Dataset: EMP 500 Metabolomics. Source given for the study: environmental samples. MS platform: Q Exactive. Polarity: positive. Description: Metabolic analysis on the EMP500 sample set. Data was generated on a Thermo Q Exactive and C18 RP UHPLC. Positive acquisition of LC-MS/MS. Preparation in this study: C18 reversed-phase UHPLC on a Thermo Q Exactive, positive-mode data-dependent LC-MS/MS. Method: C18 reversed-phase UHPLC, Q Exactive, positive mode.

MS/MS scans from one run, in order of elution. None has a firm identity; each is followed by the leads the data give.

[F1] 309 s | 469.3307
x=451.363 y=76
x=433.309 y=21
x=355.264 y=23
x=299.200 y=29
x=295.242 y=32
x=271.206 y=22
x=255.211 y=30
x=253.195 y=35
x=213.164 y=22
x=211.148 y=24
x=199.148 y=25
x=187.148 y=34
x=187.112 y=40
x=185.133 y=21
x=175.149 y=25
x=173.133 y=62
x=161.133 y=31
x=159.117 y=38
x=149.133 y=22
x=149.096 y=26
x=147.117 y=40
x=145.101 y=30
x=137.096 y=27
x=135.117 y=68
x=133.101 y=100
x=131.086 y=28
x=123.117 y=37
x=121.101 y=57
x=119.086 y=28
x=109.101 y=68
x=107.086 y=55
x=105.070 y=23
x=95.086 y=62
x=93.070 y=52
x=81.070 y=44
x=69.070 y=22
Likely formula C30H44O4 ([M+H]+, ion C30H45O4+).

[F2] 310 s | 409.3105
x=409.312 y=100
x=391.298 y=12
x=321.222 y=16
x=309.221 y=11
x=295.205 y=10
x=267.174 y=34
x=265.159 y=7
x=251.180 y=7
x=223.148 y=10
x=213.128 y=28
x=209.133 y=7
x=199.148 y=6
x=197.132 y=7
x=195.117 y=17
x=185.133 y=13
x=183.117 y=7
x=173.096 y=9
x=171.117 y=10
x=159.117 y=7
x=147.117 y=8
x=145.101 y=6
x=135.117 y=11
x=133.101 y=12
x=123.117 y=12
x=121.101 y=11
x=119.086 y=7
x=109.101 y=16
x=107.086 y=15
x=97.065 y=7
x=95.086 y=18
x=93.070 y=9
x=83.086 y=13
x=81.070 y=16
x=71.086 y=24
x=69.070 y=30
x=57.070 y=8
Best ion formula, uncertain: C28H41O2+. This scan alone may not settle the call.

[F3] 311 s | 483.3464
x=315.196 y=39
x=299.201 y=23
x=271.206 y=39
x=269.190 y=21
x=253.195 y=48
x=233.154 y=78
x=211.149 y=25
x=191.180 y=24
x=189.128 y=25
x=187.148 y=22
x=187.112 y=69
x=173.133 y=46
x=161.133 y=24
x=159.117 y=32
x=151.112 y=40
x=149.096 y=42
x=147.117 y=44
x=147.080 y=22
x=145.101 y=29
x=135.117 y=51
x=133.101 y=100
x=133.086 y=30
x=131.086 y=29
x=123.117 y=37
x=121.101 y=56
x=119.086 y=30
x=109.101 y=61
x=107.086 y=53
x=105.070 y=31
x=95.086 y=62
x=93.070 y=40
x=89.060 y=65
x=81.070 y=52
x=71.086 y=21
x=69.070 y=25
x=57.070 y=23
Small ions: 151.112 C10H15O+, 109.101 C8H13+, 107.086 C8H11+, 105.070 C8H9+, 95.086 C7H11+, 93.070 C7H9+, 89.060 C4H9O2+, 81.070 C6H9+. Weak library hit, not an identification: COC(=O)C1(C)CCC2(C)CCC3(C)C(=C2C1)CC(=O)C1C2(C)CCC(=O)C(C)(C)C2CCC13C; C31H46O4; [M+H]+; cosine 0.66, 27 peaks. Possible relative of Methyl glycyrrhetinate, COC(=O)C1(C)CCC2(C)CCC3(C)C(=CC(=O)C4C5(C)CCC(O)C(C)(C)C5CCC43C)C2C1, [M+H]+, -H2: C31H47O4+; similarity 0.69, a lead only.

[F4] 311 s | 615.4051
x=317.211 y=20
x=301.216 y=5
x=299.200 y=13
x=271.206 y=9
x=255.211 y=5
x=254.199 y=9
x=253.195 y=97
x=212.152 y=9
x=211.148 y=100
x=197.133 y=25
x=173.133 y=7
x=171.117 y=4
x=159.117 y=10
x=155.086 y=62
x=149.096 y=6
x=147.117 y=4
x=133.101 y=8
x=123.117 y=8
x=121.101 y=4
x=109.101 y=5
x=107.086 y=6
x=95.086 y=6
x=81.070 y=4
Best ion formula, uncertain: C40H55O5+. Another ion of the same compound would help confirm this.

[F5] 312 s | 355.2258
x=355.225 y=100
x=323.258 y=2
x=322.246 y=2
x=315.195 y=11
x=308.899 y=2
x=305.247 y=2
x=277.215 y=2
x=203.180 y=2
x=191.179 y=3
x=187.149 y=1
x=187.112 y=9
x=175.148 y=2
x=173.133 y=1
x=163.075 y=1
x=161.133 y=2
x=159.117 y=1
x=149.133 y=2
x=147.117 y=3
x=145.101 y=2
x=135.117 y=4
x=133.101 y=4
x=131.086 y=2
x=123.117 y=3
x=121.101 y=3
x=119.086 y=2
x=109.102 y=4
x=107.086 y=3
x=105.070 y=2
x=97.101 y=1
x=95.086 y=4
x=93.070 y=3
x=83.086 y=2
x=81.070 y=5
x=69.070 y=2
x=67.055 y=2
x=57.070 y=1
Likely formula C21H32O3 ([M+Na]+, ion C21H32NaO3+). Another ion of the same compound would help confirm this.

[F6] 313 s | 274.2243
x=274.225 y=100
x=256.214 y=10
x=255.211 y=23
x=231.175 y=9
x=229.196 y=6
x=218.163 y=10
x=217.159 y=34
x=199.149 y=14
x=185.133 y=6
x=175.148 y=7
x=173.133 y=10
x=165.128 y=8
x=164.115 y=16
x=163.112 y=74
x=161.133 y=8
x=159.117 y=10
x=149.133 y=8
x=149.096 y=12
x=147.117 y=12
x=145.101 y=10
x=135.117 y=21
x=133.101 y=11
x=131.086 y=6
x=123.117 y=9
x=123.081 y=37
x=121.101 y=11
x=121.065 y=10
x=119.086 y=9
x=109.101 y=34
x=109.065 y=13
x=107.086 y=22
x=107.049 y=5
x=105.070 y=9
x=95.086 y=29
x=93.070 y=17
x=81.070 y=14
Small ions: 149.133 C11H17+, 109.101 C8H13+, 107.086 C8H11+, 95.086 C7H11+, 93.070 C7H9+, 81.070 C6H9+.

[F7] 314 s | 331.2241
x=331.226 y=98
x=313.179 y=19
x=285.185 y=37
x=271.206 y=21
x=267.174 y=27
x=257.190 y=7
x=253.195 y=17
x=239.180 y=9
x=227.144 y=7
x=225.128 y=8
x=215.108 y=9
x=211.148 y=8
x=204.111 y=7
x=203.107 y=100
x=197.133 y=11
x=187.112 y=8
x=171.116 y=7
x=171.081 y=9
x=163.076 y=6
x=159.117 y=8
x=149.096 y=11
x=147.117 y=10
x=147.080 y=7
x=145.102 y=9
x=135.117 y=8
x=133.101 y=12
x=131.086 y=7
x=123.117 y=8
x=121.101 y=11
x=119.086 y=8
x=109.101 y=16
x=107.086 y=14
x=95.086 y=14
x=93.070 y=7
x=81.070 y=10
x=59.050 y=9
Ion formula C19H32NaO3+; adduct and structure open. Another ion of the same compound would help confirm this.

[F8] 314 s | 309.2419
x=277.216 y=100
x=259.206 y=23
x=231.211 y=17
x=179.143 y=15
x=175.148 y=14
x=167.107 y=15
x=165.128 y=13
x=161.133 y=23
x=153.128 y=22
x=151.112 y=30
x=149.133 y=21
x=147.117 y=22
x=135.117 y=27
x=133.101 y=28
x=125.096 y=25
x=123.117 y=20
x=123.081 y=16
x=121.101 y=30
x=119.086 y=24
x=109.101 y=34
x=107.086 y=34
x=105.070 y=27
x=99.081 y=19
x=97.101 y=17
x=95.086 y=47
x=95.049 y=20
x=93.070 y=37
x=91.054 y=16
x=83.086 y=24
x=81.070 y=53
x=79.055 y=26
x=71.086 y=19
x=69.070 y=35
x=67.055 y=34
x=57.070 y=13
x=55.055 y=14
Losses from the precursor: CH4O to 277.216. Likely the lipid FA 18:3;O methyl ester (C19H32O3, [M+H]+).

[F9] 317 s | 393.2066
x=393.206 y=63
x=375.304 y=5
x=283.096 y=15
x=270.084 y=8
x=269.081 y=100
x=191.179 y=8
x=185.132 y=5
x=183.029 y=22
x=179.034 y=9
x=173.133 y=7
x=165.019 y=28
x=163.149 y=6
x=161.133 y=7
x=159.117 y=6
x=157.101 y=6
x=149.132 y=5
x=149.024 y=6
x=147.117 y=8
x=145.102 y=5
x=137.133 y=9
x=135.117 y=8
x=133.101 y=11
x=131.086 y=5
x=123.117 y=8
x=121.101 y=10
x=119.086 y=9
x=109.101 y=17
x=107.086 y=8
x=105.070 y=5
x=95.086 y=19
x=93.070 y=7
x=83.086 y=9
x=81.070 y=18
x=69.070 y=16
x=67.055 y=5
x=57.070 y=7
Best ion formula, uncertain: C25H29O4+. This scan alone may not settle the call.

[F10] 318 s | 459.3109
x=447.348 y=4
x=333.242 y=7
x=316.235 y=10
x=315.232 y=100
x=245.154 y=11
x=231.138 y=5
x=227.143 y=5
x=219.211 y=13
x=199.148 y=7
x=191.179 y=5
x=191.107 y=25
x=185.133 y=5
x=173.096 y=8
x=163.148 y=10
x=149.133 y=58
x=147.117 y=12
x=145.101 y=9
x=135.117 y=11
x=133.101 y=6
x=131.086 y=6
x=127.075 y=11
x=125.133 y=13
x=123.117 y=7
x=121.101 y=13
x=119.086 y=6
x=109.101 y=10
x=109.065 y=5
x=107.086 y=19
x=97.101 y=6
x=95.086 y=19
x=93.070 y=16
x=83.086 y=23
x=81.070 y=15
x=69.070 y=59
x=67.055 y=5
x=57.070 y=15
Tentatively Chaxine B, CC(C)C(C)C=CC(C)C1CCC2C(=CC(=O)OC3(C)CCC(O)CC3=O)C(=O)CCC21C or a related isomer (C28H42O5, [M+H]+).
Ranked candidates for C28H42O5 [M+H]+: Chaxine B, CC(C)C(C)C=CC(C)C1CCC2C(=CC(=O)OC3(C)CCC(O)CC3=O)C(=O)CCC21C (0.41); CC(C)C(C)C=CC(C)C1CCC2C(=CC(=O)OC3CCC(C)(O)C(=O)C3)C(=O)CCC21C (0.16); something else (0.43)

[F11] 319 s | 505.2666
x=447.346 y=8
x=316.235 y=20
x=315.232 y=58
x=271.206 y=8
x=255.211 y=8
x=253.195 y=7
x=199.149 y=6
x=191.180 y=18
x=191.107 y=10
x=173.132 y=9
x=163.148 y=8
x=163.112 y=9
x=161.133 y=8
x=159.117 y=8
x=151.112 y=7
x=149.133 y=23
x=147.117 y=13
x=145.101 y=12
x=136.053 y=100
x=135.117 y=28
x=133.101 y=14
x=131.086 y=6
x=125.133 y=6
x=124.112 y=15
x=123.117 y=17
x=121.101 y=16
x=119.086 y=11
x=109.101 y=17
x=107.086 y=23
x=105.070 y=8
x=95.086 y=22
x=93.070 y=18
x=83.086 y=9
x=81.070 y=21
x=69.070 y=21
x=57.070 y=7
Small ions: 149.133 C11H17+, 124.112 C8H14N+, 109.101 C8H13+, 107.086 C8H11+, 95.086 C7H11+, 93.070 C7H9+, 81.070 C6H9+, 69.070 C5H9+. Candidate ion formulas, none certain: C23H42N2O8P+ 0.14.

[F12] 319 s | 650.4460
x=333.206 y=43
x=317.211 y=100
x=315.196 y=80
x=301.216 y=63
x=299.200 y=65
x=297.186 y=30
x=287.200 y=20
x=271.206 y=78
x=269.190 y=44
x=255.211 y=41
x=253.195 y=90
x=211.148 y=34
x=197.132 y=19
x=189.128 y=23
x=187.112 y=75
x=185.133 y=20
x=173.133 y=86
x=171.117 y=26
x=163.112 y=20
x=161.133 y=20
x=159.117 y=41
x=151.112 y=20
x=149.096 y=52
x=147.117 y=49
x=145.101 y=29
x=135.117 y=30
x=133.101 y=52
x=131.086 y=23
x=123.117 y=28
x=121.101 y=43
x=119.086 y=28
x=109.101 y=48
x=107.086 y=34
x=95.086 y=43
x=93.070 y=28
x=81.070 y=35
Small ions: 171.117 C13H15+, 161.133 C12H17+, 119.086 C9H11+, 109.101 C8H13+, 107.086 C8H11+, 95.086 C7H11+, 93.070 C7H9+, 81.070 C6H9+. Candidate ion formulas, none certain: C33H64NO11+ 0.61. The first would be C33H60O11 as [M+NH4]+.

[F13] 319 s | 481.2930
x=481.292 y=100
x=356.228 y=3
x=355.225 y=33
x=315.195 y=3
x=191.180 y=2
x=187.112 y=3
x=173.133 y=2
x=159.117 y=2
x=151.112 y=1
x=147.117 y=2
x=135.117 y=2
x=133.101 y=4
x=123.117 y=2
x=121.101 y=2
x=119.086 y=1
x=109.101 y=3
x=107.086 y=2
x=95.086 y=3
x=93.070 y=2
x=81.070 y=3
Best ion formula, uncertain: C28H42NaO5+. This scan alone may not settle the call.

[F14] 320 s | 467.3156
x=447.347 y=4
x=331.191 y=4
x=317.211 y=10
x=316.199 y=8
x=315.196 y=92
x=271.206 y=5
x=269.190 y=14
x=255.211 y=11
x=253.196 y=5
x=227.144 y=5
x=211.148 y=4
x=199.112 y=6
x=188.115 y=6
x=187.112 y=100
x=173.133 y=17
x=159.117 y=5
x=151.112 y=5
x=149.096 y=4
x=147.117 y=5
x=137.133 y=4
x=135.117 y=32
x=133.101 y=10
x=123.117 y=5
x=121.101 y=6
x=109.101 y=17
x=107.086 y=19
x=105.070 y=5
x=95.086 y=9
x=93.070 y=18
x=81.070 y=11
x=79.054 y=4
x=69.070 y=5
Likely formula C30H42O4 ([M+H]+, ion C30H43O4+).

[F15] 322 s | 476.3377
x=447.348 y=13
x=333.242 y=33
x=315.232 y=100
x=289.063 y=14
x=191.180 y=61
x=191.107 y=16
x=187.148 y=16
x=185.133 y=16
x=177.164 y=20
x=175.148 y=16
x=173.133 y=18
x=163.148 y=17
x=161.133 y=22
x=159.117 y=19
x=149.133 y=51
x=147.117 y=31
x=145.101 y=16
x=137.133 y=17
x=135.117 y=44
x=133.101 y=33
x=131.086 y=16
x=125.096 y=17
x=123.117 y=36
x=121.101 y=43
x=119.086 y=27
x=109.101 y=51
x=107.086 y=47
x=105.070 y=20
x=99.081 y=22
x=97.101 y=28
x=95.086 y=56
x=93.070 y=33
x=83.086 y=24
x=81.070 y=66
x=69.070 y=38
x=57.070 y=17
Best ion formula, uncertain: C28H46NO5+.
Ranked candidates for C28H42O5 [M+NH4]+: Chaxine B, CC(C)C(C)C=CC(C)C1CCC2C(=CC(=O)OC3(C)CCC(O)CC3=O)C(=O)CCC21C (0.28); CC(C)C(C)C=CC(C)C1CCC2C(=CC(=O)OC3CCC(C)(O)C(=O)C3)C(=O)CCC21C (0.09); something else (0.63)

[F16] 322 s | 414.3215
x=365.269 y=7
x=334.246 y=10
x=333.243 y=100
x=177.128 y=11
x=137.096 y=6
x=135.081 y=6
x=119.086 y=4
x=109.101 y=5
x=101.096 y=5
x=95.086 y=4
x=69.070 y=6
Likely formula C23H40O5 ([M+NH4]+, ion C23H44NO5+).
